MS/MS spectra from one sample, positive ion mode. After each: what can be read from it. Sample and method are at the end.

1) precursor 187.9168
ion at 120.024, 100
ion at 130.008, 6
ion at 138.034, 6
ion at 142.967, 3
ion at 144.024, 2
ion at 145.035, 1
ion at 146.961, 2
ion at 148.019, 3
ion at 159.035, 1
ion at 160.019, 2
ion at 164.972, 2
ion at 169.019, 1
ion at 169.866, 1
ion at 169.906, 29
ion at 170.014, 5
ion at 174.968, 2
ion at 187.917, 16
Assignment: Likely inorganic or metal-containing ion. It comes off at 439 s.

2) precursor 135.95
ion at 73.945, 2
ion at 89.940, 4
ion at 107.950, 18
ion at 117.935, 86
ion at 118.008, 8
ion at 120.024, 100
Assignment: Likely inorganic or metal-containing ion. It comes off at 439 s.

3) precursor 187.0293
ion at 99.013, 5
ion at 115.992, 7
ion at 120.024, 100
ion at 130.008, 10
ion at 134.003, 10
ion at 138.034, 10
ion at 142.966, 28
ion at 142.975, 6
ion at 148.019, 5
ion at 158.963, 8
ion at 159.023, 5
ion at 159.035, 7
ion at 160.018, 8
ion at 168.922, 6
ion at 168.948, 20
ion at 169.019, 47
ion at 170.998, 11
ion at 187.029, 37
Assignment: Formula: undetermined. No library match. It comes off at 449 s.

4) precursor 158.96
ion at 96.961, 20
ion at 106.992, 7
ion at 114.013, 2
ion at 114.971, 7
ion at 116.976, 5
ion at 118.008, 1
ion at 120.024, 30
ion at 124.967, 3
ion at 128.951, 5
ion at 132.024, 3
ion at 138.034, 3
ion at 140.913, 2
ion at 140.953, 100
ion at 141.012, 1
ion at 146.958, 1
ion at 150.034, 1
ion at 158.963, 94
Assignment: Likely inorganic or metal-containing ion. A better scan would help confirm this. It comes off at 454 s.

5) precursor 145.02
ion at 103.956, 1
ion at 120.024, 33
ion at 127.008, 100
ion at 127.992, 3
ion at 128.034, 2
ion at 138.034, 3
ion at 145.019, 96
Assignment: Probably not a sample metabolite as such: aluminium adduct ion, AlC3H6N2O3+. It comes off at 455 s.

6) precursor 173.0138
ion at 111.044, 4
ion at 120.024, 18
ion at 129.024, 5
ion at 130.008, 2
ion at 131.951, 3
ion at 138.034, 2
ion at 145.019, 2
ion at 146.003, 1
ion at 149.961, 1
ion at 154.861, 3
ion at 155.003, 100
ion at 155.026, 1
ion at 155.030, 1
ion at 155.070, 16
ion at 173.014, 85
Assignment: Formula: undetermined. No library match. It comes off at 458 s.

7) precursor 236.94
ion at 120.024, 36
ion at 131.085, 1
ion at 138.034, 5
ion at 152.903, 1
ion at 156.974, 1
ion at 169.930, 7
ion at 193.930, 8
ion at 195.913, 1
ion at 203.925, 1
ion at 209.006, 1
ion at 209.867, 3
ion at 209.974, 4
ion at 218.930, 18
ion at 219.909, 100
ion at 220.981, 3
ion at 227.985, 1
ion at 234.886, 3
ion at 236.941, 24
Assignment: Likely inorganic or metal-containing ion. It comes off at 461 s.

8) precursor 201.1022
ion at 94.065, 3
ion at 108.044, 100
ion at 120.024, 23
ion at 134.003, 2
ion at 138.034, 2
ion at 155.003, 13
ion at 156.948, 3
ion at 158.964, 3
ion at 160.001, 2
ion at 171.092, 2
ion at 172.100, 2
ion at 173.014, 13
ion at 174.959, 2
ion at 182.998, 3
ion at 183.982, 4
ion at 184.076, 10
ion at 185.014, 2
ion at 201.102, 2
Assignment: Formula: undetermined. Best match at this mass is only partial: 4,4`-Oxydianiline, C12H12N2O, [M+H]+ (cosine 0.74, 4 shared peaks). It comes off at 476 s.

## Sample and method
Source given for the study: environmental samples
MS platform: LTQ Orbitrap Velos Pro
Treatment: DBNPA biocide
Material: stream water
Microcosm type: biotic
Setting: Laurel stream
Time: day 14
Health: hydraulic fracturing impacted
Project: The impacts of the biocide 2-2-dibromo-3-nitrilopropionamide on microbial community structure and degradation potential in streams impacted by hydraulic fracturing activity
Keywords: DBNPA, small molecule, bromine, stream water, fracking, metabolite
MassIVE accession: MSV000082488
